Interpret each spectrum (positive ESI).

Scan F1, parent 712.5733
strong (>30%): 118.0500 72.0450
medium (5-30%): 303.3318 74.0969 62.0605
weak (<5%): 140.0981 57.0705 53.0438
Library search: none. No formula scored well. Low-mass fragments fit 118.0500 C4H8NO3+, 74.0969 C4H12N+, 62.0605 C2H8NO+. It comes off at 382 s.

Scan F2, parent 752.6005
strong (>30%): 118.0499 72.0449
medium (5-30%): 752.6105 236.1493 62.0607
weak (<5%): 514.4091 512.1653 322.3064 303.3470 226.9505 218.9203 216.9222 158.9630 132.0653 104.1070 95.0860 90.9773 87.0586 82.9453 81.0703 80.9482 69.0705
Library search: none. Tentative formulas, best first: C44H82NO8+ (score 0.20, explains 57%); C42H83NNaO8+ (score 0.12, explains 57%). Low-mass fragments fit 118.0499 C4H8NO3+, 72.0449 C3H6NO+. It comes off at 379 s.

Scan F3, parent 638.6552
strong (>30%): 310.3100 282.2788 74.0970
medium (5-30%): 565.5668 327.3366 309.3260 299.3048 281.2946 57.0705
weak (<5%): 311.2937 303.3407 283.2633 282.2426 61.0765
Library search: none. Tentative formulas, best first: C40H84N3O2+ (score 0.49, explains 85%). Low-mass fragments fit 74.0970 C4H12N+. It comes off at 376 s.

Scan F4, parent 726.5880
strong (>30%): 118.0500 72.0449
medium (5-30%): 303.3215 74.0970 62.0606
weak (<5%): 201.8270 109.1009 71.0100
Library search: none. Tentative formulas, best first: C42H80NO8+ (score 0.60, explains 57%). Top candidate: [M+H]+ of C42H79NO8. Assuming C42H80NO8+: fragments: 118.0500 C4H8NO3+, 74.0970 C4H12N+, 72.0449 C3H6NO+, 62.0606 C2H8NO+. It comes off at 378 s.

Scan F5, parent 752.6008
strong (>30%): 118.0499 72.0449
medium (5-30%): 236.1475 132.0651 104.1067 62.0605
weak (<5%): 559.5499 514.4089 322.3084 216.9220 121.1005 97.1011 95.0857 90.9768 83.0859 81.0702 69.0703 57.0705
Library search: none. Tentative formulas, best first: C44H82NO8+ (score 0.22, explains 70%); C42H83NNaO8+ (score 0.16, explains 73%). Low-mass fragments fit 132.0651 C5H10NO3+, 118.0499 C4H8NO3+, 104.1067 C5H14NO+, 72.0449 C3H6NO+, 62.0605 C2H8NO+. It comes off at 373 s.

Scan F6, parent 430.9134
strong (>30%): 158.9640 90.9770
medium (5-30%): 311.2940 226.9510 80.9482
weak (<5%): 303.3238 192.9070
Probably not a sample metabolite as such: salt cluster ion, C6H6O12Na7+. Estimated probability 0.84. It comes off at 373 s.

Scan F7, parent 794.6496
strong (>30%): 794.6497 [C47H88NO8+ precursor] 104.1073 [C5H14NO+]
medium (5-30%): 132.1019 [C6H14NO2+] 86.0969 [C5H12N+] 73.0290 [C3H5O2+] 60.0814 [C3H10N+]
weak (<5%): 178.1071 [C7H16NO4+]
Tentative composition C47H88NO8+. Estimated probability 0.67. It comes off at 377 s.

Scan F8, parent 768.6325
strong (>30%): 768.6334 [C45H86NO8+ precursor] 104.1072 [C5H14NO+]
medium (5-30%): 220.2387 220.2115 132.1018 [C6H14NO2+] 86.0968 [C5H12N+] 73.0291 [C3H5O2+] 60.0813 [C3H10N+]
weak (<5%): 178.1070 163.1115 [C11H15O+] 58.0659
Tentative composition C45H86NO8+. It comes off at 375 s.

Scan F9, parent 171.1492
strong (>30%): 171.1492 [C9H19N2O+ precursor] 89.0714 [C3H9N2O+ loss of C6H10] 72.0449 [C3H6NO+ loss of C6H13N]
medium (5-30%): 116.1169 100.1123 [C6H14N+ loss of C3H5NO] 83.0859 [C6H11+ loss of C3H8N2O] 55.0549 [C4H7+ loss of C5H12N2O]
weak (<5%): 58.9400
Likely formula C9H18N2O ([M+H]+, ion C9H19N2O+). Estimated probability 0.90. It comes off at 377 s.
Structure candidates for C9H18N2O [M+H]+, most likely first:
3-Cyclohexyl-1,1-dimethylurea, CN(C)C(=O)NC1CCCCC1, p=0.28
not listed, p=0.72

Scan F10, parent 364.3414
strong (>30%): 151.0963 [C6H15O4+] 89.0601 74.0969
medium (5-30%): 303.3270 218.7938 218.7677 133.0854 90.9770 57.0705 [C4H9+]
weak (<5%): 240.0045 234.9720 71.0862 [C5H11+]
Tentative composition C20H46NO4+. Estimated probability 0.80. It comes off at 373 s.

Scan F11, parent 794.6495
strong (>30%): 794.6490 [C47H88NO8+ precursor] 104.1072 [C5H14NO+]
medium (5-30%): 132.1019 [C6H14NO2+] 86.0969 [C5H12N+] 73.0290 [C3H5O2+] 60.0814 [C3H10N+]
weak (<5%): 303.3293 178.1073 [C7H16NO4+]
Tentative composition C47H88NO8+. Estimated probability 0.67. It comes off at 382 s.

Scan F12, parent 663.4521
strong (>30%): 607.3877 551.3281 [C34H48O4P+ loss of C8H16] 495.2654 [C30H40O4P+ loss of C12H24] 136.0617
medium (5-30%): 663.4558 [C42H64O4P+ precursor] 439.2038 [C26H32O4P+] 401.2230 [C24H34O3P+] 383.1407 [C22H24O4P+] 345.1593 289.0977 224.9001 224.8760 149.0178 57.0705 [C4H9+]
weak (<5%): 367.9371 137.0650 108.8543
[M+H]+ of C42H63O4P; best candidate, uncertain: Tris(2,4-di-tert-butylphenyl)phosphate, CC(C)(C)c1ccc(OP(=O)(Oc2ccc(C(C)(C)C)cc2C(C)(C)C)Oc2ccc(C(C)(C)C)cc2C(C)(C)C)c(C(C)(C)C)c1. Estimated probability 0.59. It comes off at 382 s.
Structure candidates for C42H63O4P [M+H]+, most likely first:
Tris(2,4-di-tert-butylphenyl)phosphate, CC(C)(C)c1ccc(OP(=O)(Oc2ccc(C(C)(C)C)cc2C(C)(C)C)Oc2ccc(C(C)(C)C)cc2C(C)(C)C)c(C(C)(C)C)c1, p=0.59
not listed, p=0.41

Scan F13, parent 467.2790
strong (>30%): 133.1011 [C10H13+]
medium (5-30%): 303.3319 290.7040 241.8029 220.0123 219.9846 213.9026 149.0960 [C10H13O+] 147.0800 [C10H11O+] 105.0698 [C8H9+] 91.0547 [C7H7+] 74.0968 72.0433
weak (<5%): 178.0908
The ion is C29H39O5+. A better scan would help confirm this. Estimated probability 0.93. It comes off at 382 s.
Structure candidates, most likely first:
CCCc1ccc(C2OC(C(O)CO)C3OC(c4ccc(CCC)cc4)OC(CCC)C3O2)cc1 as [M+H-H2O]+, p=0.30
CCCc1ccc(C2OC3C(CCC)OC4COC(c5ccc(CCC)cc5)OC3C4O2)cc1 as [M+H]+, p=0.07
not listed, p=0.63

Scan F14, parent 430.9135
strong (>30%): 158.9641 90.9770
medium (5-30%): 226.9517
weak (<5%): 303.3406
Probably not a sample metabolite as such: salt cluster ion, C6H6O12Na7+. Estimated probability 0.84. It comes off at 379 s.

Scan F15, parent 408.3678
strong (>30%): 74.0970
medium (5-30%): 218.0596 133.0860 89.0598 61.8860 57.0704 [C4H9+]
The ion is C22H50NO5+. Likely class: Organooxygen compounds. A better scan would help confirm this. Estimated probability 0.95. It comes off at 383 s.

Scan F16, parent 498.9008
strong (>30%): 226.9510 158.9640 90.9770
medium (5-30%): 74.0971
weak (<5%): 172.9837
Probably not a sample metabolite as such: salt cluster ion, C7H3O10F6Na6+. Estimated probability 0.96. It comes off at 378 s.

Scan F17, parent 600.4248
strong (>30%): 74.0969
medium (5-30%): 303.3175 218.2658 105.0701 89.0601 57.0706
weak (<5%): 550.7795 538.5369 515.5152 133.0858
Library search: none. Tentative formulas, best first: C36H58NO6+ (score 0.42, explains 53%). Low-mass fragments fit 105.0701 C8H9+, 89.0601 C4H9O2+, 74.0969 C4H12N+. It comes off at 377 s.

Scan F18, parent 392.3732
strong (>30%): 218.2636 74.0970
medium (5-30%): 303.3360 80.9480 57.0705 [C4H9+]
weak (<5%): 193.9064 89.0600
Tentative composition C22H50NO4+. A better scan would help confirm this. Estimated probability 0.87. It comes off at 378 s.

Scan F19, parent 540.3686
strong (>30%): 217.8161 89.0601 74.0970 [C4H12N+]
medium (5-30%): 303.3168 217.7894 133.1006 [C10H13+] 133.0862 111.0805 [C7H11O+] 57.0704 [C4H9+]
weak (<5%): 485.5511 177.1124 152.8521 105.0695
Tentative composition C33H50NO5+. The call may need more than this one scan. Estimated probability 0.71. It comes off at 380 s.
Structure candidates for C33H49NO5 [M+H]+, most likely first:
Phe-DCA, CC(CCC(=O)NC(Cc1ccccc1)C(=O)O)C1CCC2C3CCC4CC(O)CCC4(C)C3CC(O)C12C, p=0.14
not listed, p=0.86

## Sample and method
Organism: Escherichia coli
Mass spectrometer: Q Exactive HF
Study design: Bacillus subtilis and Escherichia coli cultures were exposed to a pool of four xenobiotics (sulfamethoxazole, sulfadimethoxine, cyproconazole, asulam) to look for biotransformation products. Samples were taken over a time course, with a control run at each time point.
Preparation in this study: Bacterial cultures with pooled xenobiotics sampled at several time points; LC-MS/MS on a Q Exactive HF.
Method: Q Exactive HF
Time: time point 0
Data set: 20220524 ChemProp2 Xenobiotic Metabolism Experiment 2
